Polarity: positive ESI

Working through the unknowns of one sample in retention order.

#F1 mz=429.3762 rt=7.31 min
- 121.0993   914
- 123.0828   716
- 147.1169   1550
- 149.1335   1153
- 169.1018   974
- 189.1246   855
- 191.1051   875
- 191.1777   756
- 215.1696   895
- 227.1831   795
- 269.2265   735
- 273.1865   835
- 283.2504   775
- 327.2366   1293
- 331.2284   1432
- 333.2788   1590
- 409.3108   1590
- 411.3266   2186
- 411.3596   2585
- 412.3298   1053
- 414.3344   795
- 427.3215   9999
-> Low-mass fragments fit 147.1169 C11H15+.

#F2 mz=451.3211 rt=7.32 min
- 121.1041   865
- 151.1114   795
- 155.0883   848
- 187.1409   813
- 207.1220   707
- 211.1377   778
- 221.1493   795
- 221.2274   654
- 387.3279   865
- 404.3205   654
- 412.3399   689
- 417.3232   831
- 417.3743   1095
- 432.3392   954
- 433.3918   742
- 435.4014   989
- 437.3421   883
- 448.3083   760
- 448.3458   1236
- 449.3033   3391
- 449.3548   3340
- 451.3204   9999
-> Tentative composition C30H43O3+. May be an in-source fragment.

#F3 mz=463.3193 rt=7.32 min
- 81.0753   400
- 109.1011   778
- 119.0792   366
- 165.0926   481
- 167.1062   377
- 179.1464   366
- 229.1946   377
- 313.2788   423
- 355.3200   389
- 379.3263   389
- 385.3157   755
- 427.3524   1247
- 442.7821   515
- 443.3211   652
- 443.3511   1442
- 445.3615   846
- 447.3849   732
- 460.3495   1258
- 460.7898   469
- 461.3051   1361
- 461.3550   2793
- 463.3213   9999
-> Low-mass fragments fit 109.1011 C8H13+.

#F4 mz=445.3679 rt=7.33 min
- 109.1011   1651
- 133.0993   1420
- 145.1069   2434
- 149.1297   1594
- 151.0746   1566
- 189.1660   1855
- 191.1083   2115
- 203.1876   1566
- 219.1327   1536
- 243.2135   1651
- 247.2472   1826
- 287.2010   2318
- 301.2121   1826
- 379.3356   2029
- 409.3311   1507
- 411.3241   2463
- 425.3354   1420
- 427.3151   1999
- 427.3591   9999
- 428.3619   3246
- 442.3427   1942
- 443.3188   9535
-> Tentative composition C29H49O3+.

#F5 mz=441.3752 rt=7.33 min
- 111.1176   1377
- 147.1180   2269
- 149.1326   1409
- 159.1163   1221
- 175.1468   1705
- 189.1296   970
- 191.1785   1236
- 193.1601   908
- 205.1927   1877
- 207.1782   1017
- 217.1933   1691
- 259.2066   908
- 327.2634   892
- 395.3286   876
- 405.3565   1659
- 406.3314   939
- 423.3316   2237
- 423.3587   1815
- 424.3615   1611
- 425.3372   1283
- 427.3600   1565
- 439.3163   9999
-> Low-mass fragments fit 159.1163 C12H15+, 149.1326 C11H17+.

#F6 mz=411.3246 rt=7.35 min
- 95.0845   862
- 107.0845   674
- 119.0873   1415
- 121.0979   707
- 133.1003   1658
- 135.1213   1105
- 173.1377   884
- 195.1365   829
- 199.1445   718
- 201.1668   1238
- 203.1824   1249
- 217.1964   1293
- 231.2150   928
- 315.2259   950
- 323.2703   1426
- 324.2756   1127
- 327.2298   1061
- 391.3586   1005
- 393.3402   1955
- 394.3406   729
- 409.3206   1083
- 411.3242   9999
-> Tentative composition C28H43O2+. A better scan would help confirm this.

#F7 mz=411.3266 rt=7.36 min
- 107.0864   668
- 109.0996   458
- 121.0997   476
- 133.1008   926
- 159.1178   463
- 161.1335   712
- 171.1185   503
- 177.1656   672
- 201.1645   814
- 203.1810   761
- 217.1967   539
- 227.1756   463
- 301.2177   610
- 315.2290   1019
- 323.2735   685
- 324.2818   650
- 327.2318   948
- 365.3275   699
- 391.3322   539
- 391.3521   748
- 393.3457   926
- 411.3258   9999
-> Fragments: 327.2318 C22H31O2+, 323.2735 C24H35+, 133.1008 C10H13+. Tentative composition C28H43O2+.

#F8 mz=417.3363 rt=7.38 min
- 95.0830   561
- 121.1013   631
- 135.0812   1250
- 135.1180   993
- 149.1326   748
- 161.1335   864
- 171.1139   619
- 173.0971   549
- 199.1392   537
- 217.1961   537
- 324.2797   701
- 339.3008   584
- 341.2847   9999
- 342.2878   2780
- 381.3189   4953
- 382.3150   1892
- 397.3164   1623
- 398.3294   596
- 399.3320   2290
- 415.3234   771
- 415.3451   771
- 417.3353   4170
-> Likely formula C27H44O3 ([M+H]+, ion C27H45O3+).

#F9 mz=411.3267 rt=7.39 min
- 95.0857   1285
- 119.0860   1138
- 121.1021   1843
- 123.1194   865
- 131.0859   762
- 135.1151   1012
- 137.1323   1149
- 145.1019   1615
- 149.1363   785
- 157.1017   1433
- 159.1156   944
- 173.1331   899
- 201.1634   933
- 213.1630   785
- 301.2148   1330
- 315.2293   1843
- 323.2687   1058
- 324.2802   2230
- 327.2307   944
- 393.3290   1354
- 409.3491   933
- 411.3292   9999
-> Low-mass fragments fit 137.1323 C10H17+, 131.0859 C10H11+, 119.0860 C9H11+, 95.0857 C7H11+.

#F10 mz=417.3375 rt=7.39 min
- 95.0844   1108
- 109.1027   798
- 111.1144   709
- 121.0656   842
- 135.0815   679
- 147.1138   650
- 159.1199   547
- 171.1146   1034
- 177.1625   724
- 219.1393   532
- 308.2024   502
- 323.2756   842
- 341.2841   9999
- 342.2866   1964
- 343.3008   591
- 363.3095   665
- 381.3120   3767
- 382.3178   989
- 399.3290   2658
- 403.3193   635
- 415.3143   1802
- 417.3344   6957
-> Peaks explained: 403.3193 C26H43O3+, 341.2841 C24H37O+, 177.1625 C13H21+, 95.0844 C7H11+. Tentative composition C27H45O3+.

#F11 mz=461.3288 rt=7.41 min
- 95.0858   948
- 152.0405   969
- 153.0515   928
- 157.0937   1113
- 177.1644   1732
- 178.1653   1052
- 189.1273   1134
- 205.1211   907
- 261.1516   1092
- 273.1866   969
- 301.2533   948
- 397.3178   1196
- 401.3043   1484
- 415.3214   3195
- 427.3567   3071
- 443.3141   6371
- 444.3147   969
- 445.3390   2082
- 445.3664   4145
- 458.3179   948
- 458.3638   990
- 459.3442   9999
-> Precursor loses CH2O2 to 415.3214. Low-mass fragments fit 95.0858 C7H11+.

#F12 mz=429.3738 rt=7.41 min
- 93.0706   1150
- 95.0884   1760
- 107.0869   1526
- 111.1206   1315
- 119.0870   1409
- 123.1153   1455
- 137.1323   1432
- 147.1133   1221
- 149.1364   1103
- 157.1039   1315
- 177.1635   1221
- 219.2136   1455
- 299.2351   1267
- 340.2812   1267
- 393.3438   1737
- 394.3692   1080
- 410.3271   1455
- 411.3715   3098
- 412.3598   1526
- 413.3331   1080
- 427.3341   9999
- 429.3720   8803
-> Tentative composition C29H49O2+. A better scan would help confirm this. Some main peaks are unassigned, so the spectrum may be mixed.

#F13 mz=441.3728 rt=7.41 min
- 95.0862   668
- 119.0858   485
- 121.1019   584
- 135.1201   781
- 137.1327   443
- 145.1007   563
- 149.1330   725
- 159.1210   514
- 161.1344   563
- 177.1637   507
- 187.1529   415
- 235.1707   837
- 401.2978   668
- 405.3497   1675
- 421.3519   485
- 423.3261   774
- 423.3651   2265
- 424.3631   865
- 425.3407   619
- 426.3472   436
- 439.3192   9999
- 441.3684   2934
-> Precursor loses 2 H2O to 405.3497. The ion is C30H49O2+.

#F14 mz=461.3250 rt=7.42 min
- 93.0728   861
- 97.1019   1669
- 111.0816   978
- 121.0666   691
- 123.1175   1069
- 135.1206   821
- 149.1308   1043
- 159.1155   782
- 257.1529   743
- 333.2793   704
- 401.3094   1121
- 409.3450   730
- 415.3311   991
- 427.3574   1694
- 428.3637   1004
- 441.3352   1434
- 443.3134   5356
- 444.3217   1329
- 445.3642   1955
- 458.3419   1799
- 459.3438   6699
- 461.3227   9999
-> Precursor loses H2O to 443.3134. Tentative composition C28H45O5+. A better scan would help confirm this.

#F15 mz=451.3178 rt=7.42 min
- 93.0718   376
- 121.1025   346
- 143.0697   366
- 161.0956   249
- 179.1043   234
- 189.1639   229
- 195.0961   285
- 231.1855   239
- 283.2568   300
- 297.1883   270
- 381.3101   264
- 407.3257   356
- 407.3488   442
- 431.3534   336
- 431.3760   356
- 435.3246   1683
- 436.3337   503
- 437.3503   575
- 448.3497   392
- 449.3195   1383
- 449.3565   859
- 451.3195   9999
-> Peaks explained: 189.1639 C14H21+, 179.1043 C9H16NaO2+, 161.0956 C11H13O+, 143.0697 C7H11O3+. Tentative composition C28H44NaO3+.

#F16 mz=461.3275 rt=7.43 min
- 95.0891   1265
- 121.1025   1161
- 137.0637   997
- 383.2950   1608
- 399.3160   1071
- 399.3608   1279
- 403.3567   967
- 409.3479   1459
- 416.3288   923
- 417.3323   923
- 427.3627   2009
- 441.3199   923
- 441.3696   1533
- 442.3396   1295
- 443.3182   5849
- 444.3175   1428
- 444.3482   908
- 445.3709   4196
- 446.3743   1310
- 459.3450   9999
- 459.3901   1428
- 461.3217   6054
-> Unknown.

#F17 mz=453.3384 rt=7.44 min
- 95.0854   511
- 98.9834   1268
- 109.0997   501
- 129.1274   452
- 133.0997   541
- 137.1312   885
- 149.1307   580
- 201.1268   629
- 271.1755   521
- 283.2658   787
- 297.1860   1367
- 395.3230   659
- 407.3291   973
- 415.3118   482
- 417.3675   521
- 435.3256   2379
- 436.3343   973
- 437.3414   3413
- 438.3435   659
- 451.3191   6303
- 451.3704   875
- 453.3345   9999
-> The ion is C30H45O3+. A better scan would help confirm this.

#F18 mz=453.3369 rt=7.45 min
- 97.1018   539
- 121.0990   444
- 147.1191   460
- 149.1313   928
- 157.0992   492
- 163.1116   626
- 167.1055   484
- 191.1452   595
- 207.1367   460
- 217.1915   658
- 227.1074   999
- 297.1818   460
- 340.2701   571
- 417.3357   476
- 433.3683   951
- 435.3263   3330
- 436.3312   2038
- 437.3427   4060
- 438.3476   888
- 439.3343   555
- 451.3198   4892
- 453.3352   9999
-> Precursor loses H2O to 435.3263. Main product ions: 435.3263 C30H43O2+, 163.1116 C11H15O+, 149.1313 C11H17+, 97.1018 C7H13+. The ion is C30H45O3+.

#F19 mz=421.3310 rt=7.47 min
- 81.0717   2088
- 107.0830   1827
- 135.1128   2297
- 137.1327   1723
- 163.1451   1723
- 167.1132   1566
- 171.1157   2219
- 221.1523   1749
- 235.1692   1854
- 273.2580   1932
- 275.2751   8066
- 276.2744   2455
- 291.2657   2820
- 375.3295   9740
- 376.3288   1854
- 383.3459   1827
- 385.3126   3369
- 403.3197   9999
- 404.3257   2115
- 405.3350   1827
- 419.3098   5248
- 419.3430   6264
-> Precursor loses H2O to 403.3197. The ion is C26H45O4+.

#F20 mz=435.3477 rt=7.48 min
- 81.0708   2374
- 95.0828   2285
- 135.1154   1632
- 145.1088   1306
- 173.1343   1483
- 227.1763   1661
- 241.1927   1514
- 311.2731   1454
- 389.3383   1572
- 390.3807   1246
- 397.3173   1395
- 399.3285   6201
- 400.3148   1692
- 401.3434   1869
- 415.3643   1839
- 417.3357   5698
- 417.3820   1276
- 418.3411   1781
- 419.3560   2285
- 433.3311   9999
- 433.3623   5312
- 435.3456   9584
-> Precursor loses H2O to 417.3357. The ion is C27H47O4+.

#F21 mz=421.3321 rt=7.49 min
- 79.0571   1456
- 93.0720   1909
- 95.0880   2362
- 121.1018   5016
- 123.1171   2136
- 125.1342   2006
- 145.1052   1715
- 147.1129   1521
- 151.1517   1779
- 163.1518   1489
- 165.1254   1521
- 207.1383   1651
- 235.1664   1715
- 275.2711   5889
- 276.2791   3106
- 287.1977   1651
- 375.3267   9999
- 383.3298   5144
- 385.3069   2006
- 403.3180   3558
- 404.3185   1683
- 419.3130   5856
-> Precursor loses CH2O2 to 375.3267. Fragments: 375.3267 C25H43O2+, 207.1383 C13H19O2+, 123.1171 C9H15+, 121.1018 C9H13+. Tentative composition C26H45O4+.

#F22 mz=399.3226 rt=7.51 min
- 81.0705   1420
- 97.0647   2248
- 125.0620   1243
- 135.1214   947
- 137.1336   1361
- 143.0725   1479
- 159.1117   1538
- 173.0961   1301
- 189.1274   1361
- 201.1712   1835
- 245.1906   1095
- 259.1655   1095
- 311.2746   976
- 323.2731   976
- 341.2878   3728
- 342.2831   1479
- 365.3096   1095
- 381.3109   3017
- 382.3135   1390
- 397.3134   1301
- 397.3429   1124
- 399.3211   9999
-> Precursor loses H2O to 381.3109. Low-mass fragments fit 97.0647 C6H9O+.
